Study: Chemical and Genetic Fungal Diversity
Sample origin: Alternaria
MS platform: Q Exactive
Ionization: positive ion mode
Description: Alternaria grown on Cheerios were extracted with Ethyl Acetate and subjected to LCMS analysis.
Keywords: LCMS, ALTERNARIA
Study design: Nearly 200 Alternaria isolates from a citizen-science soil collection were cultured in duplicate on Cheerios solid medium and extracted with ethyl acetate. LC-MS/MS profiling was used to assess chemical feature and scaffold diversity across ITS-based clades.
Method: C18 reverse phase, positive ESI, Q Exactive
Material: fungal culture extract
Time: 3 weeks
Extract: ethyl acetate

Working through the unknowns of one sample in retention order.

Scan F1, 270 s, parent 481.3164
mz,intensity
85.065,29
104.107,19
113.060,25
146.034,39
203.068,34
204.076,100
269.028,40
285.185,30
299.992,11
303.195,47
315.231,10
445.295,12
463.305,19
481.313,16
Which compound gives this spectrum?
Composition C27H45O7+; not identified further. A better scan would help confirm this. Some main peaks are unassigned, so the spectrum may be mixed.

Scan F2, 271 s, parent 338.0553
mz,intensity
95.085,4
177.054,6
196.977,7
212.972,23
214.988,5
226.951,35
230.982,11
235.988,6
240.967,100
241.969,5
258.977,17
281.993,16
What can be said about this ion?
Likely inorganic or metal-containing ion.

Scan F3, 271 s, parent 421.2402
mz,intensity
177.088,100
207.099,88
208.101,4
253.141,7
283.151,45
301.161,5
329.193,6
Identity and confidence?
Likely COCOCN(COC)c1nc(N(COC)COC)nc(N(COC)COC)n1 (C16H32N6O7, [M+H]+). Class: Organonitrogen compounds.
Peak formulas, by exact mass: 177.088 C7H9N6+ | 207.099 C8H11N6O+ | 301.161 C11H21N6O4+ (loss of C5H12O3) | 329.193 C13H25N6O4+ (loss of C3H8O3)
Candidates for C16H32N6O7 [M+H]+, with the chance of each: COCOCN(COC)c1nc(N(COC)COC)nc(N(COC)COC)n1: 76% | other: 24%

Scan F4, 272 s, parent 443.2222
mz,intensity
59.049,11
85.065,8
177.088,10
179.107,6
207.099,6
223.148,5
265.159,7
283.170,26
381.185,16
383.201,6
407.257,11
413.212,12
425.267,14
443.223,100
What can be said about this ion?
Composition C16H32N6NaO7+; not identified further. Class: Organonitrogen compounds. A better scan would help confirm this.
Peak formulas, by exact mass: 59.049 C3H7O+ | 85.065 C5H9O+ | 179.107 C11H15O2+ | 381.185 C14H26N6NaO5+ (loss of C2H6O2) | 383.201 C14H28N6NaO5+ (loss of C2H4O2) | 413.212 C15H30N6NaO6+ (loss of CH2O) | 443.223 C16H32N6NaO7+ (precursor)

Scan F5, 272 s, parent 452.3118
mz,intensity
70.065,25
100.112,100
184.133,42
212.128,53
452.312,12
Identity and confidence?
C24H42N3O5+; most likely C24H41N3O5 as [M+H]+. No structure assigned. Class: Peptidomimetics.
Peak formulas, by exact mass: 70.065 C4H8N+ | 100.112 C6H14N+ | 184.133 C10H18NO2+ | 212.128 C11H18NO3+ | 452.312 C24H42N3O5+ (precursor)

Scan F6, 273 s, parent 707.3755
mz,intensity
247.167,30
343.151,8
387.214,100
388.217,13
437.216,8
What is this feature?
Ranked ion formulas (unconfirmed): C39H56NaO10+ (score 0.56, explains 91%). If right, neutral C39H56O10, [M+Na]+. Under C39H56NaO10+: peaks explained: 387.214 C21H32NaO5+, 343.151 C18H24NaO5+, 247.167 C14H24NaO2+.

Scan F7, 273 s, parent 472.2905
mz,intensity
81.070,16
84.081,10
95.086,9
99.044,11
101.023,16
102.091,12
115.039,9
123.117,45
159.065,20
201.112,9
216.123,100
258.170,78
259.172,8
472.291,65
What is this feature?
Ion formula probably C24H42NO8+. A better scan would help confirm this.
Peak formulas, by exact mass: 81.070 C6H9+ | 84.081 C5H10N+ | 95.086 C7H11+ | 99.044 C5H7O2+ | 101.023 C4H5O3+ | 102.091 C5H12NO+ | 115.039 C5H7O3+ | 123.117 C9H15+ | 159.065 C7H11O4+ | 201.112 C10H17O4+ | 216.123 C10H18NO4+ | 258.170 C13H24NO4+ | 472.291 C24H42NO8+ (precursor)

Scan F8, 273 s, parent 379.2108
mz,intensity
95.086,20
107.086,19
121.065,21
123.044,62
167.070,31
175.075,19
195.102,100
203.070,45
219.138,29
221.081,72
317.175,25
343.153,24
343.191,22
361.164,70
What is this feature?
Ion formula probably C21H31O6+.
Peak formulas, by exact mass: 95.086 C7H11+ | 107.086 C8H11+ | 121.065 C8H9O+ | 123.044 C7H7O2+ | 167.070 C9H11O3+ | 175.075 C11H11O2+ | 195.102 C11H15O3+ (loss of C10H16O3) | 203.070 C12H11O3+ (loss of C9H20O3) | 219.138 C14H19O2+ (loss of C7H12O4) | 221.081 C12H13O4+ (loss of C9H18O2) | 317.175 C19H25O4+ (loss of C2H6O2) | 343.191 C21H27O4+ (loss of 2 H2O)

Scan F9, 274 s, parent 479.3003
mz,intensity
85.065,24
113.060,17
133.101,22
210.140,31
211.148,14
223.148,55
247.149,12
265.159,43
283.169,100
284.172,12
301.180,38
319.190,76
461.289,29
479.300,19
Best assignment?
C27H43O7+; most likely C27H42O7 as [M+H]+. No structure assigned. Class: Steroids and steroid derivatives.
Peak formulas, by exact mass: 85.065 C5H9O+ | 113.060 C6H9O2+ | 133.101 C10H13+ | 210.140 C16H18+• | 211.148 C16H19+ | 223.148 C17H19+ | 247.149 C19H19+ | 301.180 C19H25O3+ (loss of C8H18O4) | 319.190 C19H27O4+ (loss of C8H16O3) | 461.289 C27H41O6+ (loss of H2O) | 479.300 C27H43O7+ (precursor)

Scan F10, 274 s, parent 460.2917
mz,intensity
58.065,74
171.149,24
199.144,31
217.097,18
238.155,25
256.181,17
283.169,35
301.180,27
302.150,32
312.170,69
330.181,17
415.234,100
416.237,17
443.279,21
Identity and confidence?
Ranked ion formulas (unconfirmed): C24H38N5O4+ (score 0.27, explains 91%). Precursor loses C2H7N to 415.234. By mass alone: 171.149 C9H19N2O+, 58.065 C3H8N+.

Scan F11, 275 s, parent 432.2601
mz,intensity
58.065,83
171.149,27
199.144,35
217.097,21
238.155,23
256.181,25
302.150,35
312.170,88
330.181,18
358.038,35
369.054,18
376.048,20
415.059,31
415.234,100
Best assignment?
Tentatively Tentoxin, CC(C)CC1NC(=O)C(C)N(C)C(=O)CNC(=O)C(=Cc2ccccc2)N(C)C1=O or a related isomer (C22H30N4O4, [M+NH4]+). Class: Carboxylic acids and derivatives.
Peak formulas, by exact mass: 58.065 C3H8N+ | 171.149 C9H19N2O+ | 199.144 C10H19N2O2+ | 217.097 C12H13N2O2+ | 238.155 C12H20N3O2+ (loss of C10H14N2O2) | 256.181 C16H22N3+ (loss of C6H12N2O4) | 302.150 C16H20N3O3+ (loss of C6H14N2O) | 312.170 C18H22N3O2+ (loss of C4H12N2O2) | 330.181 C18H24N3O3+ (loss of C4H10N2O) | 415.234 C22H31N4O4+ (loss of NH3)
Candidates for C22H30N4O4 [M+NH4]+, with the chance of each: Tentoxin, CC(C)CC1NC(=O)C(C)N(C)C(=O)CNC(=O)C(=Cc2ccccc2)N(C)C1=O: 66% | other: 34%

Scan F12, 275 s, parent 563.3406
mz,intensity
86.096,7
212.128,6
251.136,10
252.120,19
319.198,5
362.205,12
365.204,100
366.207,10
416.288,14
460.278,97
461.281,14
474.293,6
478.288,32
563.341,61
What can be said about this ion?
C27H48N4NaO7+; most likely C27H48N4O7 as [M+Na]+. No structure assigned.
Peak formulas, by exact mass: 86.096 C5H12N+ | 212.128 C11H18NO3+ | 251.136 C11H20N2NaO3+ | 252.120 C11H19NNaO4+ | 362.205 C17H29N3NaO4+ | 416.288 C22H39N3NaO3+ (loss of C5H9NO4) | 460.278 C23H39N3NaO5+ (loss of C4H9NO2) | 474.293 C24H41N3NaO5+ (loss of C3H7NO2) | 478.288 C23H41N3NaO6+ (loss of C4H7NO) | 563.341 C27H48N4NaO7+ (precursor)

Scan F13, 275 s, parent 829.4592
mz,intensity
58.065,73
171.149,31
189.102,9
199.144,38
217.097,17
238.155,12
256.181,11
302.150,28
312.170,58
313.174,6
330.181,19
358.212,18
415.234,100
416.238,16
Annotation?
Ion formula probably C44H61N8O8+.
Peak formulas, by exact mass: 58.065 C3H8N+ | 171.149 C9H19N2O+ | 189.102 C11H13N2O+ | 199.144 C10H19N2O2+ | 217.097 C12H13N2O2+ | 238.155 C12H20N3O2+ | 256.181 C16H22N3+ | 302.150 C16H20N3O3+ | 312.170 C18H22N3O2+ | 330.181 C18H24N3O3+ | 358.212 C20H28N3O3+

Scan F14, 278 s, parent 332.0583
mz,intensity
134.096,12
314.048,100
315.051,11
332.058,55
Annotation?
Ranked ion formulas (unconfirmed): C16H14NO5S+ (score 0.89, explains 80%). If right, neutral C16H13NO5S, [M+H]+. Precursor loses H2O to 314.048.

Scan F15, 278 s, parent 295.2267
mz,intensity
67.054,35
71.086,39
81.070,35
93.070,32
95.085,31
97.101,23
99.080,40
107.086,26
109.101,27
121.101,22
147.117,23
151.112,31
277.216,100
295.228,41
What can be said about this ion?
Tentatively the lipid FA 18:3;O (C18H30O3, [M+H]+).
Peak formulas, by exact mass: 67.054 C5H7+ | 71.086 C5H11+ | 81.070 C6H9+ | 93.070 C7H9+ | 95.085 C7H11+ | 97.101 C7H13+ (loss of C11H18O3) | 99.080 C6H11O+ (loss of C12H20O2) | 107.086 C8H11+ (loss of C10H20O3) | 109.101 C8H13+ (loss of C10H18O3) | 121.101 C9H13+ (loss of C9H18O3) | 147.117 C11H15+ (loss of C7H16O3) | 151.112 C10H15O+ (loss of C8H16O2) | 277.216 C18H29O2+ (loss of H2O) | 295.228 C18H31O3+ (precursor)
